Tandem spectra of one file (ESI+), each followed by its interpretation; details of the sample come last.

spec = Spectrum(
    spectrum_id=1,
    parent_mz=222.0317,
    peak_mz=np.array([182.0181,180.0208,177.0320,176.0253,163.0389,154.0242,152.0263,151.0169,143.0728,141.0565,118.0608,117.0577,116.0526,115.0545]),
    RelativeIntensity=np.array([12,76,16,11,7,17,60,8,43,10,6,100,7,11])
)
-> C11H9ClNO2+; most likely C11H8ClNO2 as [M+H]+. No structure assigned. Likely class: Indoles and derivatives. It comes off at 3.4 min.
Peaks:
- 115.0545: C9H7+ loss of C2H2ClNO2
- 117.0577: C8H7N+•
- 143.0728: C10H9N+•
- 152.0263: C8H7ClN+ loss of C3H2O2
- 176.0253: C10H7ClN+ loss of CH2O2
- 180.0208: C9H7ClNO+ loss of C2H2O

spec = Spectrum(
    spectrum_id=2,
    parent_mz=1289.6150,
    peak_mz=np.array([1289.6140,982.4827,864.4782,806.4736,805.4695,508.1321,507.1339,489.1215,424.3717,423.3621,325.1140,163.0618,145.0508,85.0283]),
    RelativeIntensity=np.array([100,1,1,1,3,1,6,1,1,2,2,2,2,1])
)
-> Tentative composition C60H98NaO28+. It comes off at 4.5 min.
Possible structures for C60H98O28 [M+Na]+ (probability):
- 0.13 CC1OC(OC2C(OC3C(OC4CCC5(C)C(CCC6(C)C5CC=C5C7CC(C)(C)CC(OC8OC(CO)C(O)C(O)C8OC8OC(CO)C(O)C(O)C8O)C7(C)CCC56C)C4(C)CO)OC(C(=O)O)C(O)C3O)OC(CO)C(O)C2O)C(O)C(O)C1O
- 0.09 CC1OC(OC2C(CO)OC(OCC3OC(OC(=O)C45CCC(C)(C)CC4C4=CCC6C7(C)CCC(OC8OC(CO)C(O)C(O)C8OC8OC(CO)C(O)C(O)C8O)C(C)(CO)C7CCC6(C)C4(C)CC5)C(O)C(O)C3O)C(O)C2O)C(O)C(O)C1O
- 0.08 Congmunoside X, CC1(C)CCC2(C(=O)OC3OC(CO)C(O)C(O)C3O)CCC3(C)C(=CCC4C5(C)CCC(OC6OC(CO)C(O)C(OC7OC(CO)C(O)C(OC8OC(CO)C(O)C(O)C8O)C7O)C6OC6OC(CO)C(O)C(O)C6O)C(C)(C)C5CCC43C)C2C1
- 0.70 other
Peaks:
- 85.0283: C4H5O2+
- 325.1140: C12H21O10+
- 423.3621: C30H47O+
- 489.1215: C18H26NaO14+
- 508.1321: C34H20O5+•
- 805.4695: C42H70NaO13+
- 1289.6140: precursor

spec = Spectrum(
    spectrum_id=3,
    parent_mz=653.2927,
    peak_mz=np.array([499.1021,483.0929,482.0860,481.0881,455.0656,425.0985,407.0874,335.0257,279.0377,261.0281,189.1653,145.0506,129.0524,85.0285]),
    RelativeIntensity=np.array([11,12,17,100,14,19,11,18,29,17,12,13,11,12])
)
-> By mass alone: 145.0506 C7H5N4+, 85.0285 C4H5O2+. It comes off at 4.5 min.

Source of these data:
Source given for the study: food metagenome
Instrument: maXis
Sample: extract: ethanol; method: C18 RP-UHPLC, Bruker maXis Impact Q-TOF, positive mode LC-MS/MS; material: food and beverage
Project: Global Foodomics dataset 3500
